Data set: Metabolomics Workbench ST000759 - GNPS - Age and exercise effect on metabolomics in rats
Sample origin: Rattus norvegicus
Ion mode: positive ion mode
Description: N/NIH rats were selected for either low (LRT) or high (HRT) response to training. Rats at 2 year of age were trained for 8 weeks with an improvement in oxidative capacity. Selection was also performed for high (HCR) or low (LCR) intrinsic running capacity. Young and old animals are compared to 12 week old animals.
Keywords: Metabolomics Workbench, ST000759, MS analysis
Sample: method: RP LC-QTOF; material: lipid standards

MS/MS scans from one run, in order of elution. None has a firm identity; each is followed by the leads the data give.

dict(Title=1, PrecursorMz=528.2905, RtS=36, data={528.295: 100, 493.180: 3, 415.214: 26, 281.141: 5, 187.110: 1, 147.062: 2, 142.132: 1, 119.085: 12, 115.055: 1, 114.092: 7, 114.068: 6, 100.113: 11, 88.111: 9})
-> Fragments with one fitting formula: 142.132 C7H16N3+, 100.113 C6H14N+, 88.111 C5H14N+.

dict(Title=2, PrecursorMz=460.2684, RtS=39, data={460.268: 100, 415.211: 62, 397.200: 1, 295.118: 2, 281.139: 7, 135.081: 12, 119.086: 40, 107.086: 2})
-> Best ion formula, uncertain: C26H38NO6+.
Peaks: 460.268 = C26H38NO6+ (precursor); 415.211 = C24H31O6+ loss of C2H7N; 281.139 = C15H21O5+ loss of C11H17NO; 135.081 = C9H11O+; 119.086 = C9H11+

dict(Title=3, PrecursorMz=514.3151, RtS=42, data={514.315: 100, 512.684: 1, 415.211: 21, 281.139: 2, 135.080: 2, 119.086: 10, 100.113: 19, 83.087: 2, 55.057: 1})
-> Fragments with one fitting formula: 100.113 C6H14N+, 83.087 C6H11+. Ranked ion formulas (unconfirmed): C30H44NO6+, score 0.26.

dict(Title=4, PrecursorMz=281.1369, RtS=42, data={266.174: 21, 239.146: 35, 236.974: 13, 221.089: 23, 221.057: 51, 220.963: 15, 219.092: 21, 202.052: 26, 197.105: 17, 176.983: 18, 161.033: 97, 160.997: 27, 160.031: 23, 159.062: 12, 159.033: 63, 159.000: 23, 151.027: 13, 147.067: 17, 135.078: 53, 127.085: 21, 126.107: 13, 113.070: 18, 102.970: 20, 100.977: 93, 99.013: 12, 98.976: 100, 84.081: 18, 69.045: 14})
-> Mass differences fit C6H10O4 to 135.078. Fragments with one fitting formula: 84.081 C5H10N+, 69.045 C3H5N2+. Often a marker: 84.081 (lysine or pipecolate immonium); isomers are possible.

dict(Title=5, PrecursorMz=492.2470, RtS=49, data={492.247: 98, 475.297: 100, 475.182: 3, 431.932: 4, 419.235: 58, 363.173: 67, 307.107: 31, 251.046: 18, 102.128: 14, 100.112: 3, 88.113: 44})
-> Fragments with one fitting formula: 102.128 C6H16N+, 88.113 C5H14N+.

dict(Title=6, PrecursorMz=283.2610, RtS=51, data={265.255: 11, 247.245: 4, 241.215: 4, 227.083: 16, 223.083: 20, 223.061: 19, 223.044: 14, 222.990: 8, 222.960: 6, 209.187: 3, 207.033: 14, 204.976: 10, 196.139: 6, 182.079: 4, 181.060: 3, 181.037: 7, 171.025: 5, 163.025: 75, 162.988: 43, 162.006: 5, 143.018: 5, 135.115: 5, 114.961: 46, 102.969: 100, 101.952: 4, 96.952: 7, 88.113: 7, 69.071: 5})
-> Best ion formula, uncertain: C18H35O2+. Some main peaks are unassigned, so the spectrum may be mixed.

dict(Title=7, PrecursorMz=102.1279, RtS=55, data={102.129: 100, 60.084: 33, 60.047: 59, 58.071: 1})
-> Best ion formula, uncertain: C6H16N+.

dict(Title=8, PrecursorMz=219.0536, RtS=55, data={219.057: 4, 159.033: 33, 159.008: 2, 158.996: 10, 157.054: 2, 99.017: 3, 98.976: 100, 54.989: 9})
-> Reads as metal adduct ion.

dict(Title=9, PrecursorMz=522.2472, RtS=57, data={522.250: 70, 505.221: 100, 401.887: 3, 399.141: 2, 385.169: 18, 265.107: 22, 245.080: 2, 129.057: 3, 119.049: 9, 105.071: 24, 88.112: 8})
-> Mass differences fit NH3 to 505.221. Fragments with one fitting formula: 88.112 C5H14N+. Ranked ion formulas (unconfirmed): C30H36NO7+, score 0.42; C25H36N3O9+, score 0.09.

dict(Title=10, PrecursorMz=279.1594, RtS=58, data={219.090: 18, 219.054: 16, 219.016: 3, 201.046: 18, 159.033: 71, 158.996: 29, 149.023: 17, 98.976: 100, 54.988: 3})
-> Likely calcium adduct ion: CaC10H27N2O4+.

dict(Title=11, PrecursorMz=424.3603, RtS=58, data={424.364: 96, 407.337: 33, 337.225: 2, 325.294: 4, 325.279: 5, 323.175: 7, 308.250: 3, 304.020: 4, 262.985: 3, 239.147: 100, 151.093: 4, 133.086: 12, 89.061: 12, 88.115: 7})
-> Tentatively Laureth-5, CCCCCCCCCCCCOCCOCCOCCOCCOCCO or a related isomer (C22H46O6, [M+NH4]+). A better scan would help confirm this.
Peaks: 424.364 = C22H50NO6+ (precursor); 407.337 = C22H47O6+ loss of NH3; 239.147 = C10H23O6+ loss of C12H27N
Candidates for C22H46O6 [M+NH4]+, with the chance of each: Laureth-5, CCCCCCCCCCCCOCCOCCOCCOCCOCCO 0.56; CCCCCCCCCCC(C)OCCOCCOCCOCCOCCO 0.03; something else 0.41

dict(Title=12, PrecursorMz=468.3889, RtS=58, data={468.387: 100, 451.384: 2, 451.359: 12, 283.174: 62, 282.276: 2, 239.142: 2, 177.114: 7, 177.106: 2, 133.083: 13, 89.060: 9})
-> Tentatively Hexaethylene glycol monododecyl ether, CCCCCCCCCCCCOCCOCCOCCOCCOCCOCCO or a related isomer (C24H50O7, [M+NH4]+). Class: Organooxygen compounds.
Peaks: 468.387 = C24H54NO7+ (precursor); 451.359 = C24H51O7+ loss of NH3; 283.174 = C12H27O7+ loss of C12H27N
Candidates for C24H50O7 [M+NH4]+, with the chance of each: Hexaethylene glycol monododecyl ether, CCCCCCCCCCCCOCCOCCOCCOCCOCCOCCO 0.27; CCCCCCCCCCC(C)OCCOCCOCCOCCOCCOCCO (in silico) 0.04; CCCCCCCC(CCCC)OCCOCCOCCOCCOCCOCCO 0.03; something else 0.66

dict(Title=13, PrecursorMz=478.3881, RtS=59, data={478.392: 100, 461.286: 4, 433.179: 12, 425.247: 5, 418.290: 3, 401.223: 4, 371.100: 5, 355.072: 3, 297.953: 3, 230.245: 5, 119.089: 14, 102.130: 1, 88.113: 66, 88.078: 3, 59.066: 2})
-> Best ion formula, uncertain: C29H52NO4+. A better scan would help confirm this.
Peaks: 478.392 = C29H52NO4+ (precursor); 88.113 = C5H14N+

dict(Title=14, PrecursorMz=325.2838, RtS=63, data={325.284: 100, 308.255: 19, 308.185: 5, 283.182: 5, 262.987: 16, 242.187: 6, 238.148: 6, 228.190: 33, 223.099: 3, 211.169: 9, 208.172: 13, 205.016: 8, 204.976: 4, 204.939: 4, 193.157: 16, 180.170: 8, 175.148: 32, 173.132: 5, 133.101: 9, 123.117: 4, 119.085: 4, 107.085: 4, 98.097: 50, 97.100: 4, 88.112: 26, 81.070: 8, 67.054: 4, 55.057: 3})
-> Best ion formula, uncertain: C19H37N2O2+.
Peaks: 325.284 = C19H37N2O2+ (precursor); 308.255 = C19H34NO2+ loss of NH3; 211.169 = C13H23O2+ loss of C6H14N2; 208.172 = C13H22NO+ loss of C6H15NO; 193.157 = C13H21O+ loss of C6H16N2O; 175.148 = C13H19+ loss of C6H18N2O2; 173.132 = C13H17+ loss of C6H20N2O2; 133.101 = C10H13+ loss of C9H24N2O2; 123.117 = C9H15+; 119.085 = C9H11+; 107.085 = C8H11+; 98.097 = C6H12N+; 97.100 = C7H13+; 88.112 = C5H14N+; 81.070 = C6H9+; 67.054 = C5H7+
Candidates, with the chance of each: 5-amino-4-hydroxy-N,N-bis(prop-2-enyl)tridecanamide, C=CCN(CC=C)C(=O)CCC(O)C(N)CCCCCCCC as [M+H]+ 0.16; CC1(C)C2CCC(C2)C1CC1OCC(CN2CCCCC2)O1 as [M+NH4]+ 0.08; something else 0.76

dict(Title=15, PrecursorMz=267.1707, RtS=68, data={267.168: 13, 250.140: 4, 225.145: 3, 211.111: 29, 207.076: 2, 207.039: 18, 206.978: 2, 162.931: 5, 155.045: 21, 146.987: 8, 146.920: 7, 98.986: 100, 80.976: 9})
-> The ion is C12H28O4P+. A better scan would help confirm this. Some main peaks are unassigned, so the spectrum may be mixed.
